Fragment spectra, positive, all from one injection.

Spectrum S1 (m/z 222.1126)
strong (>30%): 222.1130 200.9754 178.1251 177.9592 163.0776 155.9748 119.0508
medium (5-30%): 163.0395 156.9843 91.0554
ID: Best ion formula, uncertain: C12H16NO3+. The call may need more than this one scan. Some main peaks are unassigned, so the spectrum may be mixed. Observed at 1.7 min.

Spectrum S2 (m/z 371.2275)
strong (>30%): 133.0859 [C6H13O3+] 89.0602 [C4H9O2+]
medium (5-30%): 327.2074 177.1147 134.0910 107.0719 90.0645
ID: Tentatively Octaethylene glycol, OCCOCCOCCOCCOCCOCCOCCOCCO or a related isomer (C16H34O9, [M+H]+). Another ion of the same compound would help confirm this. Observed at 2.0 min.

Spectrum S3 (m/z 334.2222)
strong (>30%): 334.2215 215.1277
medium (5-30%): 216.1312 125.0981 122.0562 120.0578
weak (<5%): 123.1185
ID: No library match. Tentative formulas, best first: C16H32NO6+ (53% of fragment height). Observed at 2.3 min.

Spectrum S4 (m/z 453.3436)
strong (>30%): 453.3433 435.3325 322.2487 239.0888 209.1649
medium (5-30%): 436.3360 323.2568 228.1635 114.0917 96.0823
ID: Composition C24H45N4O4+; not identified further. Observed at 2.3 min.

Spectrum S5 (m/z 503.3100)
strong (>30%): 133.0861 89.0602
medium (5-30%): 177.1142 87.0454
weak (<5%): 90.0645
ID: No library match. Formula: undetermined. Low-mass fragments fit 133.0861 C6H13O3+, 89.0602 C4H9O2+. Often a marker: 133.0861 (polyethylene glycol unit), 89.0602 (polyethylene glycol unit); isomers are possible. Observed at 2.3 min.

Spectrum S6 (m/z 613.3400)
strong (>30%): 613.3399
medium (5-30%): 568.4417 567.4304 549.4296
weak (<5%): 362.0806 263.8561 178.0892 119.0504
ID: Composition C26H54NaO14+; not identified further. Another ion of the same compound would help confirm this. Observed at 2.5 min.

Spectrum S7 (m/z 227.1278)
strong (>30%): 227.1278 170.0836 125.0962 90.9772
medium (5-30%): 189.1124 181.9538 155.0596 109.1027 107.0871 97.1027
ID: Best ion formula, uncertain: C12H19O4+. The call may need more than this one scan. Some main peaks are unassigned, so the spectrum may be mixed. Observed at 2.7 min.

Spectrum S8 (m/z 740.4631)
strong (>30%): 133.0859 [C6H13O3+ from *CCOCCOCCO] 89.0603 [C4H9O2+ from *CCOCCO]
medium (5-30%): 650.4982 528.1884 262.1914 177.1132 [C8H17O4+ from *CCOCCOCCOCCO] 144.9660 130.8657 87.0450 [C4H7O2+] 83.0540
ID: Likely HO-PEG16-OH, OCCOCCOCCOCCOCCOCCOCCOCCOCCOCCOCCOCCOCCOCCOCCOCCO (C32H66O17, [M+NH4]+). Observed at 2.7 min.
Possible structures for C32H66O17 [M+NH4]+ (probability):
  HO-PEG16-OH, OCCOCCOCCOCCOCCOCCOCCOCCOCCOCCOCCOCCOCCOCCOCCOCCO, p=82%
  other, p=18%

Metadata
Mass spectrometer: Q-Exactive
Study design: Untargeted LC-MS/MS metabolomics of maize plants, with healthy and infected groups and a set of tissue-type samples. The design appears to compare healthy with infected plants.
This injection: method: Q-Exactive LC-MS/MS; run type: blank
Title: 3D-Maize I
Tags: Maize, Metabolomics, LC-MS/MS
